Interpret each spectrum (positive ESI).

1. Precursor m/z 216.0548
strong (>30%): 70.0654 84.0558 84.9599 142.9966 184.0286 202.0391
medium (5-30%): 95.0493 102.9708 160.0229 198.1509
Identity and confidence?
Neutral losses: CH4O to 184.0286. Fragments with one fitting formula: 95.0493 C6H7O+, 84.0558 C3H6N3+, 70.0654 C4H8N+. Possible markers: 70.0654 (proline immonium). No formula scored well. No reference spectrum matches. It comes off at 5.1 min.

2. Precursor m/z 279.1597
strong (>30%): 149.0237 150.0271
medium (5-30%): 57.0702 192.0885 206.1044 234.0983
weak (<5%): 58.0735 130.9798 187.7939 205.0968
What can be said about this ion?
The ion is C16H23O4+. Much of the strong signal is not assigned to this ion. It comes off at 5.1 min.

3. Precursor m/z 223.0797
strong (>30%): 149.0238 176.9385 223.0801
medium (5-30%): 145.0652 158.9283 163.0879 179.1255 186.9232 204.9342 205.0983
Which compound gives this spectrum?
No formula scored well. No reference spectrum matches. It comes off at 5.2 min.

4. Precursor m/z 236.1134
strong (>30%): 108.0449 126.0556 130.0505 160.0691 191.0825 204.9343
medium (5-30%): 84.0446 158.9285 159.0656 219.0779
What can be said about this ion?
Fragments with one fitting formula: 159.0656 C7H11O4+, 130.0505 C5H8NO3+, 84.0446 C4H6NO+. Possible markers: 84.0446 (glutamate or glutamine fragment). No formula scored well. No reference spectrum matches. It comes off at 5.2 min.

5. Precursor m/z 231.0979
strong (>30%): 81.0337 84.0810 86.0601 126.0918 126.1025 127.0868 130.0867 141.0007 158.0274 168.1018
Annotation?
The ion is C9H15N2O5+. A better scan would help confirm this. Estimated probability 0.93. It comes off at 5.2 min.
Peaks: 81.0337 C5H5O+ loss of C4H10N2O4 | 84.0810 C5H10N+ loss of C4H5NO5 | 86.0601 C4H8NO+ loss of C5H7NO4 | 126.0918 C7H12NO+ loss of C2H3NO4 | 127.0868 C6H11N2O+ loss of C3H4O4 | 130.0867 C6H12NO2+ loss of C3H3NO3

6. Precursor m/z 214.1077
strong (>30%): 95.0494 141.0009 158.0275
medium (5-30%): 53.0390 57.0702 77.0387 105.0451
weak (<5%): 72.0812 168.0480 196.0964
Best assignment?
Fragments with one fitting formula: 105.0451 C6H5N2+, 95.0494 C6H7O+, 77.0387 C6H5+, 57.0702 C4H9+, 53.0390 C4H5+. No formula scored well. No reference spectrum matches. It comes off at 5.2 min.

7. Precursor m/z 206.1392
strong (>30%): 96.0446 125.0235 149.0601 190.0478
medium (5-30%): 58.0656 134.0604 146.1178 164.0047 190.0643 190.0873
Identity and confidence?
Best ion formula, uncertain: C9H20NO4+. Much of the strong signal is not assigned to this ion. It comes off at 5.3 min.

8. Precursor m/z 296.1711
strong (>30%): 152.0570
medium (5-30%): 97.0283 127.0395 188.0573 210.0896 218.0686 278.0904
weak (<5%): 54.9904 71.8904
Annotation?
Best ion formula, uncertain: C12H26NO7+. A better scan would help confirm this. Much of the strong signal is not assigned to this ion. It comes off at 5.3 min.

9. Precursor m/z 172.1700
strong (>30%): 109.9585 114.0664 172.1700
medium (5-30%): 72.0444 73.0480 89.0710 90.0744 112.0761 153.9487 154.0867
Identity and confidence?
Best ion formula, uncertain: C10H22NO+. A better scan would help confirm this. It comes off at 5.3 min.

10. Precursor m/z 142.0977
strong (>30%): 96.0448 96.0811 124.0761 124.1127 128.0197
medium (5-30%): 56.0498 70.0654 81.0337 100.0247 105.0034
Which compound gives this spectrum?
The ion is C6H12N3O+. Possibly formed in the source. It comes off at 5.3 min.

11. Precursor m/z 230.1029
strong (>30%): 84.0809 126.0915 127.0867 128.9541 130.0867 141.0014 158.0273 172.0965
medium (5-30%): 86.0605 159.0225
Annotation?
Best ion formula, uncertain: C10H16NO5+. Much of the strong signal is not assigned to this ion. It comes off at 5.3 min.

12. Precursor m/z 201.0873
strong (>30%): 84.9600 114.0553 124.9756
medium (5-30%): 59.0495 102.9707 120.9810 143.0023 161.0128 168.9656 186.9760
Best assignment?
The ion is C8H13N2O4+. A better scan would help confirm this. Much of the strong signal is not assigned to this ion. It comes off at 5.5 min.

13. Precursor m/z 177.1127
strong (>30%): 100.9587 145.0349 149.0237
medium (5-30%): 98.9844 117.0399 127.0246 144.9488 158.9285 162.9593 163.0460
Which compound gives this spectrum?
Best ion formula, uncertain: C8H17O4+. The call may need more than this one scan. Much of the strong signal is not assigned to this ion. It comes off at 5.5 min.

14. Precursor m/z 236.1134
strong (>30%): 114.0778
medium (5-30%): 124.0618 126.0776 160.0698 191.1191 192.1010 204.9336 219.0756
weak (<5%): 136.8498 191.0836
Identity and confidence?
Best ion formula, uncertain: C9H18NO6+. The call may need more than this one scan. Much of the strong signal is not assigned to this ion. It comes off at 5.5 min.

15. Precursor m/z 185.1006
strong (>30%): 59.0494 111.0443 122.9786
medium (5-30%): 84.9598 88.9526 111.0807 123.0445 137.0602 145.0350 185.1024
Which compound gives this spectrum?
Best ion formula, uncertain: C9H14NO3+. The selected precursor is its M+1 isotope peak. It comes off at 5.6 min.

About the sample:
Mass spectrometer: Q Exactive
Preparation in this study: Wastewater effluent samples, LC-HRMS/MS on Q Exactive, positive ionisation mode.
Method: positive mode LC-MS/MS Q Exactive
Material: wastewater effluent
Project: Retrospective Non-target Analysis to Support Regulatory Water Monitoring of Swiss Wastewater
Tags: wastewater, wastewater effluent
